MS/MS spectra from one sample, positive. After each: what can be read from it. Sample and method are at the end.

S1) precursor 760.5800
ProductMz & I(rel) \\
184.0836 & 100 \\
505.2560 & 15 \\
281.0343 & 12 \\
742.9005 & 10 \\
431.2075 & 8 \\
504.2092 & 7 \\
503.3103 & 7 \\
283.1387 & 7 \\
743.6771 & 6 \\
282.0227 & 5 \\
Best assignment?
Ion formula probably C42H83NO8P+. This scan alone may not settle the call. Some main peaks are unassigned, so the spectrum may be mixed. Retention 4981 s.

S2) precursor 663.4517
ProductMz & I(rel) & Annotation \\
495.2647 & 100 & C30H40O4P+ \\
551.3278 & 74 & C34H48O4P+ \\
607.3903 & 23 & C38H56O4P+ (loss of C4H8) \\
439.2027 & 13 & C26H32O4P+ \\
What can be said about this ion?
[M+H]+ of C42H63O4P; probably Tris(2,4-di-tert-butylphenyl)phosphate, CC(C)(C)c1ccc(OP(=O)(Oc2ccc(C(C)(C)C)cc2C(C)(C)C)Oc2ccc(C(C)(C)C)cc2C(C)(C)C)c(C(C)(C)C)c1 or a near isomer. Confidence 0.75. Retention 4987 s.
Ranked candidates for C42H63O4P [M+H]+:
- Tris(2,4-di-tert-butylphenyl)phosphate, CC(C)(C)c1ccc(OP(=O)(Oc2ccc(C(C)(C)C)cc2C(C)(C)C)Oc2ccc(C(C)(C)C)cc2C(C)(C)C)c(C(C)(C)C)c1 0.49
- tris(3,5-ditert-butylphenyl) phosphate, CC(C)(C)c1cc(OP(=O)(Oc2cc(C(C)(C)C)cc(C(C)(C)C)c2)Oc2cc(C(C)(C)C)cc(C(C)(C)C)c2)cc(C(C)(C)C)c1 0.04
- other 0.47

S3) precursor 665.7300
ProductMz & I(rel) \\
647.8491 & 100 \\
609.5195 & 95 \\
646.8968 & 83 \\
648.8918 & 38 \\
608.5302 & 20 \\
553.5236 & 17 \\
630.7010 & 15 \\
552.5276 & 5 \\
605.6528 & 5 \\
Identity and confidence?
Likely inorganic or metal-containing ion. Confidence 0.80. Retention 4991 s.

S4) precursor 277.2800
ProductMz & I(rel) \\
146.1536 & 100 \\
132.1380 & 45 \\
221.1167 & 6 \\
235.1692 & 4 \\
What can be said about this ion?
Not annotated. Retention 4992 s.

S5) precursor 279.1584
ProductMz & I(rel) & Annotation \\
149.0230 & 100 & C8H5O3+ \\
What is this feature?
Tentatively Dibutyl phthalate, CCCCOC(=O)c1ccccc1C(=O)OCCCC or a related isomer (C16H22O4, [M+H]+). Confidence 0.52. Retention 4995 s.
Ranked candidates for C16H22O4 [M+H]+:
- Dibutyl phthalate, CCCCOC(=O)c1ccccc1C(=O)OCCCC 0.52
- Diisobutyl phthalate, CC(C)COC(=O)c1ccccc1C(=O)OCC(C)C 0.07
- MEHP, CCCCC(CC)COC(=O)c1ccccc1C(=O)O 0.05
- other 0.36

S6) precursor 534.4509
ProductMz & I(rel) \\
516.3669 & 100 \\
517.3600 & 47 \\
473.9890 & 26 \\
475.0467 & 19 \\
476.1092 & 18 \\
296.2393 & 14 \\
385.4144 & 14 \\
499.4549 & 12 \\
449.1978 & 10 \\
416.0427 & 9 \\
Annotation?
Ion formula probably C33H60NO4+. This scan alone may not settle the call. Retention 4997 s.

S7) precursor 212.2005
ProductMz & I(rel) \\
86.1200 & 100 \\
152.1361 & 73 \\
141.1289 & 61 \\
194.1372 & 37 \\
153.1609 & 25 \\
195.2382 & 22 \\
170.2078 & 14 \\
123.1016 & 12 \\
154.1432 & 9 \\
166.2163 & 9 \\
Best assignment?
Ion formula probably C13H26NO+. This scan alone may not settle the call. Some main peaks are unassigned, so the spectrum may be mixed. Retention 4998 s.

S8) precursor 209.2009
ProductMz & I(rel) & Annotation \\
209.2008 & 100 & C13H25N2+ (precursor) \\
100.1120 & 6 & C6H14N+ \\
182.1900 & 4 & C12H24N+ (loss of HCN) \\
139.1228 & 2 & C8H15N2+ (loss of C5H10) \\
153.1384 & 1 & C9H17N2+ (loss of C4H8) \\
152.1431 & 1 & C10H18N+ (loss of C3H7N) \\
What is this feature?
C13H25N2+; most likely C13H24N2 as [M+H]+. No structure assigned. Confidence 0.82. Retention 4998 s.

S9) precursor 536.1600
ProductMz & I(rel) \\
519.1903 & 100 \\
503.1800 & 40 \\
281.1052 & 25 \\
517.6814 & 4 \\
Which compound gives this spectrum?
Likely siloxane background ion. This scan alone may not settle the call. Confidence 0.93. Retention 5004 s.

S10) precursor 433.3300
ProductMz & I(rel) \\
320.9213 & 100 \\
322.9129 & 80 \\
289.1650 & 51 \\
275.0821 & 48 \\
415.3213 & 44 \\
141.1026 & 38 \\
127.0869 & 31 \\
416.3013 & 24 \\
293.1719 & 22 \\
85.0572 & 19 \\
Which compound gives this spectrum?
Neutral losses: H2O to 415.3213. By mass alone: 141.1026 C7H13N2O+, 127.0869 C6H11N2O+. Retention 5005 s.

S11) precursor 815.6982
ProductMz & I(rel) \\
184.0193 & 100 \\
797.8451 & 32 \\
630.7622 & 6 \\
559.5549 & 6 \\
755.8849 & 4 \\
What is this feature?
Ion formula probably C47H96N2O6P+. Retention 5008 s.

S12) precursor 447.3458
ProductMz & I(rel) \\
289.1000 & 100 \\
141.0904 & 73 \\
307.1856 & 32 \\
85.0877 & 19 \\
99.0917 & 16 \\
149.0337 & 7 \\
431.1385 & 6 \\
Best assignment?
Ion formula probably C28H47O4+. Some main peaks are unassigned, so the spectrum may be mixed. Retention 5010 s.

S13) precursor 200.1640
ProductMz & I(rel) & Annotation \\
158.1172 & 100 & C8H16NO2+ (loss of C3H6) \\
116.1068 & 83 & C6H14NO+ (loss of C5H8O) \\
200.1642 & 39 & C11H22NO2+ (precursor) \\
139.1227 & 34 &  \\
98.0963 & 15 & C6H12N+ \\
140.1260 & 13 &  \\
140.1066 & 10 & C8H14NO+ (loss of C3H8O) \\
Which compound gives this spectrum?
C11H22NO2+; most likely C11H21NO2 as [M+H]+. No structure assigned. Confidence 0.74. Retention 5010 s.

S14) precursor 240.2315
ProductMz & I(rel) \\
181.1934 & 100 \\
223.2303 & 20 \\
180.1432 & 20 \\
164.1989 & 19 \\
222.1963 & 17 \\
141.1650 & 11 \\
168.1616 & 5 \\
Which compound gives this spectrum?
Ion formula probably C15H30NO+. This scan alone may not settle the call. Retention 5012 s.

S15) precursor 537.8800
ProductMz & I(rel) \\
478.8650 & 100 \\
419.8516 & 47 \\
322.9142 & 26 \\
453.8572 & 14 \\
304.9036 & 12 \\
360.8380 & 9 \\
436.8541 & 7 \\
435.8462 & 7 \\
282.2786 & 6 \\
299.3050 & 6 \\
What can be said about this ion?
Likely inorganic or metal-containing ion. Confidence 0.80. Retention 5012 s.

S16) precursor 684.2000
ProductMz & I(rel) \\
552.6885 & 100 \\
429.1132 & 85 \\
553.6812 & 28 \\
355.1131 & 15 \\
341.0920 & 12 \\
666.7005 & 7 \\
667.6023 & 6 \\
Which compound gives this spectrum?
Likely siloxane background ion. This scan alone may not settle the call. Confidence 0.93. Retention 5014 s.

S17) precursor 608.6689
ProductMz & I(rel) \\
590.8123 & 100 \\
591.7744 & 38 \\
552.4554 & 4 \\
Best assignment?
Ion formula probably C41H86NO+. Retention 5018 s.

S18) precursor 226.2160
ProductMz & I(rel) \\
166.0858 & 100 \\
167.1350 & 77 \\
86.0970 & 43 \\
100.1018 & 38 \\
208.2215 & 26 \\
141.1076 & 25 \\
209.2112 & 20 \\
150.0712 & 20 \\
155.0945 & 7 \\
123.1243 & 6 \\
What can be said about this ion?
Ion formula probably C14H28NO+. This scan alone may not settle the call. Some main peaks are unassigned, so the spectrum may be mixed. Retention 5018 s.

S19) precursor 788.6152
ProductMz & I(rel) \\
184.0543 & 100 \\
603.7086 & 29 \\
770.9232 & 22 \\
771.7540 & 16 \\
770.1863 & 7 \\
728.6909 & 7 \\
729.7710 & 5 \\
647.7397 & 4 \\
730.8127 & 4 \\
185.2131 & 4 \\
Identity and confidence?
Ion formula probably C44H87NO8P+. Some main peaks are unassigned, so the spectrum may be mixed. Retention 5022 s.

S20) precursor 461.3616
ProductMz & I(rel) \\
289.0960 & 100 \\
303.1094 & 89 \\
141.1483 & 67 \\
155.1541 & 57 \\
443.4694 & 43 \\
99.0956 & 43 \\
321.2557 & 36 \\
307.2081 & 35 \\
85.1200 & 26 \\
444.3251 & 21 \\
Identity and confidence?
Ion formula probably C29H49O4+. This scan alone may not settle the call. Some main peaks are unassigned, so the spectrum may be mixed. Retention 5027 s.

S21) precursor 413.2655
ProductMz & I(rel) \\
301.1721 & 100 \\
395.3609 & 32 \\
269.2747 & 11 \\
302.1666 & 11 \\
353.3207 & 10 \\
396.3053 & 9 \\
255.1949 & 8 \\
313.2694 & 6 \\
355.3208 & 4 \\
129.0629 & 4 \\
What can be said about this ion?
Ion formula probably C24H38NaO4+. Retention 5028 s.

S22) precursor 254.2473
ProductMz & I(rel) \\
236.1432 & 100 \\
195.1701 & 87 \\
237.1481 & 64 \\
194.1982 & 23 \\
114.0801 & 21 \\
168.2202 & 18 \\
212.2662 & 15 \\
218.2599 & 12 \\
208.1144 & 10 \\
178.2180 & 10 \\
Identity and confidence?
Ion formula probably C16H32NO+. This scan alone may not settle the call. Some main peaks are unassigned, so the spectrum may be mixed. Retention 5032 s.

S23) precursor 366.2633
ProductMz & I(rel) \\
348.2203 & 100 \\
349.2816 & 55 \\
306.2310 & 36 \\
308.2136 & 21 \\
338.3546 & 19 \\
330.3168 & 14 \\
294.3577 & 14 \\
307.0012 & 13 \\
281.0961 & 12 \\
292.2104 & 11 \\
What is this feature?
Ion formula probably C21H36NO4+. Some main peaks are unassigned, so the spectrum may be mixed. Retention 5039 s.

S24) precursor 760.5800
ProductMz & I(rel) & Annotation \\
184.0145 & 100 & C7H7NO3P+ \\
505.1900 & 15 &  \\
281.0396 & 14 &  \\
743.0240 & 10 &  \\
283.1448 & 9 & C15H24O3P+ \\
431.1309 & 7 &  \\
504.1955 & 7 &  \\
282.0115 & 7 &  \\
503.2681 & 5 &  \\
429.1476 & 5 &  \\
Identity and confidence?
Likely the lipid PC 34:1 (C42H82NO8P, [M+H]+). This scan alone may not settle the call. Confidence 0.76. Retention 5047 s.

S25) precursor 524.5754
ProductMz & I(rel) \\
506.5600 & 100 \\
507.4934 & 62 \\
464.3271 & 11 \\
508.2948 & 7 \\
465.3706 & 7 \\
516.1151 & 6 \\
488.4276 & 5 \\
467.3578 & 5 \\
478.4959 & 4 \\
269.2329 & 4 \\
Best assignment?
Ion formula probably C35H74NO+. This scan alone may not settle the call. Retention 5049 s.

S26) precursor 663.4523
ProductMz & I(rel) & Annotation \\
495.2652 & 100 & C30H40O4P+ \\
551.3283 & 75 & C34H48O4P+ \\
607.3907 & 22 & C38H56O4P+ (loss of C4H8) \\
439.2028 & 13 & C26H32O4P+ \\
What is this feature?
[M+H]+ of C42H63O4P; probably Tris(2,4-di-tert-butylphenyl)phosphate, CC(C)(C)c1ccc(OP(=O)(Oc2ccc(C(C)(C)C)cc2C(C)(C)C)Oc2ccc(C(C)(C)C)cc2C(C)(C)C)c(C(C)(C)C)c1 or a near isomer. Confidence 0.75. Retention 5052 s.
Ranked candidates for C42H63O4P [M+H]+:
- Tris(2,4-di-tert-butylphenyl)phosphate, CC(C)(C)c1ccc(OP(=O)(Oc2ccc(C(C)(C)C)cc2C(C)(C)C)Oc2ccc(C(C)(C)C)cc2C(C)(C)C)c(C(C)(C)C)c1 0.49
- tris(3,5-ditert-butylphenyl) phosphate, CC(C)(C)c1cc(OP(=O)(Oc2cc(C(C)(C)C)cc(C(C)(C)C)c2)Oc2cc(C(C)(C)C)cc(C(C)(C)C)c2)cc(C(C)(C)C)c1 0.04
- other 0.47

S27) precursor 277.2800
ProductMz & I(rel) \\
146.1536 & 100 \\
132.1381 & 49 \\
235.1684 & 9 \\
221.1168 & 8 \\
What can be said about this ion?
Not annotated. Retention 5056 s.

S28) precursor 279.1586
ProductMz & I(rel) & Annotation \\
149.0231 & 100 & C8H5O3+ \\
Identity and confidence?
Tentatively Dibutyl phthalate, CCCCOC(=O)c1ccccc1C(=O)OCCCC or a related isomer (C16H22O4, [M+H]+). Likely class: Benzene and substituted derivatives. Confidence 0.52. Retention 5061 s.
Ranked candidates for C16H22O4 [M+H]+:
- Dibutyl phthalate, CCCCOC(=O)c1ccccc1C(=O)OCCCC 0.52
- Diisobutyl phthalate, CC(C)COC(=O)c1ccccc1C(=O)OCC(C)C 0.07
- MEHP, CCCCC(CC)COC(=O)c1ccccc1C(=O)O 0.05
- other 0.36

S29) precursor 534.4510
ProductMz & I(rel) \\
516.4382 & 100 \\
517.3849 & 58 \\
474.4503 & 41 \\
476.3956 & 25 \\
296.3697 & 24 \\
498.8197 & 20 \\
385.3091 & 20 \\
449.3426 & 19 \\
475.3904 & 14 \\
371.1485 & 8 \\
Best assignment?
Ion formula probably C33H60NO4+. Retention 5063 s.

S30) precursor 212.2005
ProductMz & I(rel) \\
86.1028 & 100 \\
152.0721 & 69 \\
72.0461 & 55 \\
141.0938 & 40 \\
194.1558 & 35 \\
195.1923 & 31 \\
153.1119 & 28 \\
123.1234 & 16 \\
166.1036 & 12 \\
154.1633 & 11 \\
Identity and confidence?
Ion formula probably C13H26NO+. Some main peaks are unassigned, so the spectrum may be mixed. Retention 5064 s.

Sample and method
Species: Homo sapiens
Instrument: LTQ Orbitrap Velos
Study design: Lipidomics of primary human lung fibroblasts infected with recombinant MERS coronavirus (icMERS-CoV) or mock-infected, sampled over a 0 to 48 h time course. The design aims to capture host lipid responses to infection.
Time: 48 h
Method: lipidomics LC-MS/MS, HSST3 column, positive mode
Treatment: icMERS-CoV infection
Material: primary lung fibroblasts
Dataset: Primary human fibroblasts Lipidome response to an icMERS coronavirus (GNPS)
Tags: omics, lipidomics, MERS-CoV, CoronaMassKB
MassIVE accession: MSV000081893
